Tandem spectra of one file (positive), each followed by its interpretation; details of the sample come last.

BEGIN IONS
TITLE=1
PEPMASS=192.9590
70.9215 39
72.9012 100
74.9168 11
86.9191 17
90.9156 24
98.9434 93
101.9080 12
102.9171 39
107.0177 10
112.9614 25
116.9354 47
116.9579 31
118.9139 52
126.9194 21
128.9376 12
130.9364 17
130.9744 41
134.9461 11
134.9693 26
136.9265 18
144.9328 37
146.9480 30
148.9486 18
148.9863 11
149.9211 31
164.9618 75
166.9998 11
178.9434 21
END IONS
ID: Likely inorganic or metal-containing ion. Eluted at 571 s.

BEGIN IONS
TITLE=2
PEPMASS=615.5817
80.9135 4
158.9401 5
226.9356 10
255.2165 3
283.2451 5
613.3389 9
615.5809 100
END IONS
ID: Likely inorganic or metal-containing ion. This scan alone may not settle the call. Eluted at 545 s.

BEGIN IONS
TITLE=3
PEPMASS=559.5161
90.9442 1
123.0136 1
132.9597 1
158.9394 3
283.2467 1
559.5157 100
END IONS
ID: Likely inorganic or metal-containing ion. This scan alone may not settle the call. Eluted at 516 s.

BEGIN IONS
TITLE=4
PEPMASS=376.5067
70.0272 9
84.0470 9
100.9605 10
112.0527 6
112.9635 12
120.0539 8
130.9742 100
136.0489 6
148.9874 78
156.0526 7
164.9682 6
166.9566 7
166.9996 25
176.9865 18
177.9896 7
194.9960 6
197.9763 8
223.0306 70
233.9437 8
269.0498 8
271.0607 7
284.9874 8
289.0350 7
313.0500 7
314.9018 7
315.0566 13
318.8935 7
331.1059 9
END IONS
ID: Likely inorganic or metal-containing ion. This scan alone may not settle the call. Eluted at 575 s.

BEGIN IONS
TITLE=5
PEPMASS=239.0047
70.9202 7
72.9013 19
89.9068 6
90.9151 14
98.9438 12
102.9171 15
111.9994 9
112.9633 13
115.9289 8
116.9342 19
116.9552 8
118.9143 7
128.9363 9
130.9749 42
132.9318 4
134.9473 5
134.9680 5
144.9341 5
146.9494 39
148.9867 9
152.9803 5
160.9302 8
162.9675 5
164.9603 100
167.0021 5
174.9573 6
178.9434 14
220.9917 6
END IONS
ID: Likely inorganic or metal-containing ion. Eluted at 588 s.

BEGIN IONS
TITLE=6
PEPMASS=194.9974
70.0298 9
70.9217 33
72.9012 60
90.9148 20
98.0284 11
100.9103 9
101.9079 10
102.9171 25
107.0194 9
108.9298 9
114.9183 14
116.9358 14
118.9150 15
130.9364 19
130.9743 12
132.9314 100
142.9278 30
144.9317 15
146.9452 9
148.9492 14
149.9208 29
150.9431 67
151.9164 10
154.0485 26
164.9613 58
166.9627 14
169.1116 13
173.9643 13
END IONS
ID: Likely inorganic or metal-containing ion. Eluted at 572 s.

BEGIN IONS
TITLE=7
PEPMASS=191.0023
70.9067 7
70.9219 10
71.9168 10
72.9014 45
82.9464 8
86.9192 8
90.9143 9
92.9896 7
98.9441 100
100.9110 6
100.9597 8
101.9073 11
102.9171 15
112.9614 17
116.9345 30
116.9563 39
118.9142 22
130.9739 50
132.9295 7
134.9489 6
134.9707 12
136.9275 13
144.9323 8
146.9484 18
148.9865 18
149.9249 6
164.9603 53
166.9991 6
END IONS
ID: Likely inorganic or metal-containing ion. Eluted at 572 s.

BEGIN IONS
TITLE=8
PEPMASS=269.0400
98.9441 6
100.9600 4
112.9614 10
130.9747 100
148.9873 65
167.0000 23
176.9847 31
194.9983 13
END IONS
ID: Likely inorganic or metal-containing ion. Eluted at 574 s.

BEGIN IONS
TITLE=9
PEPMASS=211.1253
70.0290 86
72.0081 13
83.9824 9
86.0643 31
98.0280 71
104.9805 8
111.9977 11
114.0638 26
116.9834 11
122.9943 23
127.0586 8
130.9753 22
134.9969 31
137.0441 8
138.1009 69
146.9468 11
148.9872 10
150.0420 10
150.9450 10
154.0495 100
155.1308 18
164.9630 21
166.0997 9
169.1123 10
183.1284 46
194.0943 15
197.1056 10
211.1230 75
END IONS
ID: Unknown. Eluted at 582 s.

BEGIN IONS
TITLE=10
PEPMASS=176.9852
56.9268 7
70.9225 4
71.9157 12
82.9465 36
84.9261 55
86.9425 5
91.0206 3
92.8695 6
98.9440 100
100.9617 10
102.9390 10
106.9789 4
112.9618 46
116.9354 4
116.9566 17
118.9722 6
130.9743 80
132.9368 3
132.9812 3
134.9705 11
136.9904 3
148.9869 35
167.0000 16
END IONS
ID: Likely inorganic or metal-containing ion. Eluted at 572 s.

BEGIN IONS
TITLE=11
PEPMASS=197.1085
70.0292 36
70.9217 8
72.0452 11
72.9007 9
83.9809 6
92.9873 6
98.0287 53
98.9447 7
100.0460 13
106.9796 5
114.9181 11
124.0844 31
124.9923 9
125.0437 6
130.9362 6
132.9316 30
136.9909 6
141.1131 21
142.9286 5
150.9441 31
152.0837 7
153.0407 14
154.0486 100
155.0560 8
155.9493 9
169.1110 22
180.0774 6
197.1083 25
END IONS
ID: Not annotated. Eluted at 586 s.

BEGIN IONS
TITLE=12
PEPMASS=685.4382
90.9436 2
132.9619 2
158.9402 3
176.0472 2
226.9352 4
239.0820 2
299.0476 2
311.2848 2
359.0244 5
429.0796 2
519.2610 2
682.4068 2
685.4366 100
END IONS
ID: Best ion formula, uncertain: C42H63NaO4P+. Another ion of the same compound would help confirm this. Eluted at 536 s.

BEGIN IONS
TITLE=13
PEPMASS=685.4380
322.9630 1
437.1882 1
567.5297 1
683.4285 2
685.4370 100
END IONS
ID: Composition C42H63NaO4P+; not identified further. Another ion of the same compound would help confirm this. Eluted at 495 s.

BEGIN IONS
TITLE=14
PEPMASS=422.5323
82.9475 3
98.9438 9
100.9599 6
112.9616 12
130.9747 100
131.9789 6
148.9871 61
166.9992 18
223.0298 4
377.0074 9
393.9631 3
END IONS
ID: Likely inorganic or metal-containing ion. Eluted at 582 s.

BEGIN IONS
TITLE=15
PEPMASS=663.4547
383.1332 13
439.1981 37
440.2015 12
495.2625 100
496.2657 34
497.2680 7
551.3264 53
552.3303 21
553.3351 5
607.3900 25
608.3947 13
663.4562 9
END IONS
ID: Composition C42H64O4P+; not identified further. This scan alone may not settle the call. Eluted at 503 s.

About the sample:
Sample origin: Staphylococcus sp.
Mass spectrometer: impact HD
Preparation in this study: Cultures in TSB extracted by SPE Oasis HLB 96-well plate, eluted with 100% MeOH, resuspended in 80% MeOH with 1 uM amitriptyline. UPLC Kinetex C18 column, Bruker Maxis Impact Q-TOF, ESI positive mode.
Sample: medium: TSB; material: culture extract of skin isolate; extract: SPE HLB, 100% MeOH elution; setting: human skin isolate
Data set: Human Skin Microbiome Isolates
Tags: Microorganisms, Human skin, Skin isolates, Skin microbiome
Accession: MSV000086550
